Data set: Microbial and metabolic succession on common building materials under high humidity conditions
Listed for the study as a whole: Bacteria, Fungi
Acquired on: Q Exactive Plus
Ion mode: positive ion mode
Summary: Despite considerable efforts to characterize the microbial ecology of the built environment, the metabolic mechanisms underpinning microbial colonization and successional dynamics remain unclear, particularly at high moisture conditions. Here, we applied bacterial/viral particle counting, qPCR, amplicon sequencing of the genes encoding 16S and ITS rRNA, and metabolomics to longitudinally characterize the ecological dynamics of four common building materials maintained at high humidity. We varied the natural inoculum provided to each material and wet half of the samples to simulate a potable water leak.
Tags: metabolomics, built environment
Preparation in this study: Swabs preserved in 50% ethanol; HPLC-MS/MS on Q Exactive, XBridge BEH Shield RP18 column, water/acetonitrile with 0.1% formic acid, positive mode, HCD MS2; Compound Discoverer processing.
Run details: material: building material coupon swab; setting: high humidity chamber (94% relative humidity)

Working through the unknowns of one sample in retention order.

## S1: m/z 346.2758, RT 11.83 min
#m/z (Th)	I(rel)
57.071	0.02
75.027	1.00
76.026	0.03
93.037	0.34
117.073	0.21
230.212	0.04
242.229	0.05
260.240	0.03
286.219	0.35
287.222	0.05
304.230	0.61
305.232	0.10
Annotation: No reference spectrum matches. Ranked ion formulas (unconfirmed): C19H40NO2S+ (score 0.77, explains 80%). Top candidate: [M+H]+ of C19H39NO2S. Assuming C19H40NO2S+: main product ions: 304.230 C16H34NO2S+, 286.219 C16H32NOS+, 117.073 C6H13S+, 93.037 C3H9OS+, 75.027 C3H7S+. Losses from the precursor: C3H6 to 304.230.

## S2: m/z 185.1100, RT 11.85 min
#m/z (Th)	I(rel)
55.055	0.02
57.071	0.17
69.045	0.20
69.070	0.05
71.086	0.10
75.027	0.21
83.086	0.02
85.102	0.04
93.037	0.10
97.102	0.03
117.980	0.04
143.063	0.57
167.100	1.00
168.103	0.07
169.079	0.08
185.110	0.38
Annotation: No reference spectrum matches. Formula: undetermined. Losses from the precursor: H2O to 167.100, C3H6 to 143.063. By mass alone: 71.086 C5H11+, 69.045 C3H5N2+, 57.071 C4H9+.

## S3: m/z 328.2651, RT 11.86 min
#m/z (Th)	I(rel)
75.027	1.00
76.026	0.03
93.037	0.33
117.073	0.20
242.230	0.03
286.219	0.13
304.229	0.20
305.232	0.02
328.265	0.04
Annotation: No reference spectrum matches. Ranked ion formulas (unconfirmed): C19H38NOS+ (score 0.36, explains 68%). Losses from the precursor: C3H6 to 286.219.

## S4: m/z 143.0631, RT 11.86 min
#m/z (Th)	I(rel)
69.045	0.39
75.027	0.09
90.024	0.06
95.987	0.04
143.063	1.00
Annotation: Best ion formula, uncertain: C6H11N2S+. Estimated probability 0.54.
Structure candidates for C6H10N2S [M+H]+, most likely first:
- 0.39 3-imidazol-1-ylpropane-1-thiol, SCCCn1ccnc1
- 0.61 not listed
Peak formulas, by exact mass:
- 69.045 C3H5N2+ (loss of C3H6S)
- 75.027 C3H7S+ (loss of C3H4N2)
- 143.063 C6H11N2S+ (precursor)

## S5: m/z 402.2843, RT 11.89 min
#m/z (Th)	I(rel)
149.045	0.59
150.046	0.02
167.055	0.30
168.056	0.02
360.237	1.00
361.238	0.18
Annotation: Reads as siloxane background ion. Estimated probability 0.95.

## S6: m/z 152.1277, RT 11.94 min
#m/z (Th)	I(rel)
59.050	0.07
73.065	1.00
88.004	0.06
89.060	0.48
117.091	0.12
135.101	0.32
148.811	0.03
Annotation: Likely 2-(2-Ethoxyethoxy)ethanol, CCOCCOCCO (C6H14O3, [M+NH4]+). Class: Organooxygen compounds. Estimated probability 0.81.
Structure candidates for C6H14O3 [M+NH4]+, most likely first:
- 0.81 2-(2-Ethoxyethoxy)ethanol, CCOCCOCCO
- 0.19 not listed
Peak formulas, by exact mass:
- 59.050 C3H7O+ (loss of C3H11NO2)
- 73.065 C4H9O+ (*CCOCC)
- 89.060 C4H9O2+ (loss of C2H9NO)
- 117.091 C6H13O2+ (loss of H2O + NH3)
- 135.101 C6H15O3+ (loss of NH3)

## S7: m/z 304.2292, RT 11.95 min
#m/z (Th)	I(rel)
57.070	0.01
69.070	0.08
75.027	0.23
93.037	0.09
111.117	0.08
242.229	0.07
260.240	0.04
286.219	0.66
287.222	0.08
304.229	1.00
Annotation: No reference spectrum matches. Ranked ion formulas (unconfirmed): C16H34NO2S+ (score 0.53, explains 80%). Top candidate: [M+H]+ of C16H33NO2S. Assuming C16H34NO2S+: fragment formulas: 286.219 C16H32NOS+, 260.240 C15H34NS+, 111.117 C8H15+, 93.037 C3H9OS+, 75.027 C3H7S+, 69.070 C5H9+. Losses from the precursor: H2O to 286.219.

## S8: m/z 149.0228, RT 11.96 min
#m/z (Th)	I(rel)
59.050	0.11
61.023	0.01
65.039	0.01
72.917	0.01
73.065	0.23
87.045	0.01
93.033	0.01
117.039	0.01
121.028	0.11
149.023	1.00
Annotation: Composition C8H5O3+; not identified further.

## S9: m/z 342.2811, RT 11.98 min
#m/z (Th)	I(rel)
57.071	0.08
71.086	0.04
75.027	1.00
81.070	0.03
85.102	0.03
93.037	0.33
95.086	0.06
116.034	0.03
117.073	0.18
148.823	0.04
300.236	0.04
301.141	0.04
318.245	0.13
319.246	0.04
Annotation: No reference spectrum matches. Ranked ion formulas (unconfirmed): C20H40NOS+ (score 0.46, explains 71%). By mass alone: 95.086 C7H11+, 57.071 C4H9+.

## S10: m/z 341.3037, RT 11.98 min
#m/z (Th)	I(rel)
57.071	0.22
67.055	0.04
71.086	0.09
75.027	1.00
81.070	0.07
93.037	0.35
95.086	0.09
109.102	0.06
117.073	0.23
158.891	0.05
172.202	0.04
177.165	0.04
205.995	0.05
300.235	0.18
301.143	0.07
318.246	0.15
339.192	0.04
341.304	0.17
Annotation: Best ion formula, uncertain: C21H41O3+. A better scan would help confirm this. Much of the strong signal is not assigned to this ion.

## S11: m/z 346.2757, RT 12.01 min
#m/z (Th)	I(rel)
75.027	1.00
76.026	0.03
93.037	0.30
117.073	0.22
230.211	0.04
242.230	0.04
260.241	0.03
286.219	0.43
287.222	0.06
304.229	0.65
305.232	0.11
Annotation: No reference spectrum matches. Ranked ion formulas (unconfirmed): C19H40NO2S+ (score 0.11, explains 78%). Losses from the precursor: C3H6 to 304.229.

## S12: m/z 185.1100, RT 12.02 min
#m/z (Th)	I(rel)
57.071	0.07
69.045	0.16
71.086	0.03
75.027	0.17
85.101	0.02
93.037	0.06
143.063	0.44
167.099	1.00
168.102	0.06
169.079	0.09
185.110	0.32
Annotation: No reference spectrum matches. Formula: undetermined. Losses from the precursor: H2O to 167.099, C3H6 to 143.063. By mass alone: 69.045 C3H5N2+, 57.071 C4H9+.

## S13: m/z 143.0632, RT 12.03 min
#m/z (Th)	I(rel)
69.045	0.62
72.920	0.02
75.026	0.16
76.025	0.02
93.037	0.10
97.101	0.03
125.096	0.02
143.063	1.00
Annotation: Likely formula C6H10N2S ([M+H]+, ion C6H11N2S+). A better scan would help confirm this. Estimated probability 0.78.
Structure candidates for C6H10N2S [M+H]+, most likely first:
- 0.39 3-imidazol-1-ylpropane-1-thiol, SCCCn1ccnc1
- 0.61 not listed
Peak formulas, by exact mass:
- 69.045 C3H5N2+ (loss of C3H6S)
- 75.026 C3H7S+ (loss of C3H4N2)
- 143.063 C6H11N2S+ (precursor)

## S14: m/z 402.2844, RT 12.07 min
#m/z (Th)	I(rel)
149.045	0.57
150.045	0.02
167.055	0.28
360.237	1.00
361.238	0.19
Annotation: Reads as siloxane background ion. Estimated probability 0.95.

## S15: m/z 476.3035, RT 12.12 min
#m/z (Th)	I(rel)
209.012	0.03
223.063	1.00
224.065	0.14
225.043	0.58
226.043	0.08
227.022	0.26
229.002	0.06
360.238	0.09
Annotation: Reads as siloxane background ion. Estimated probability 0.95.
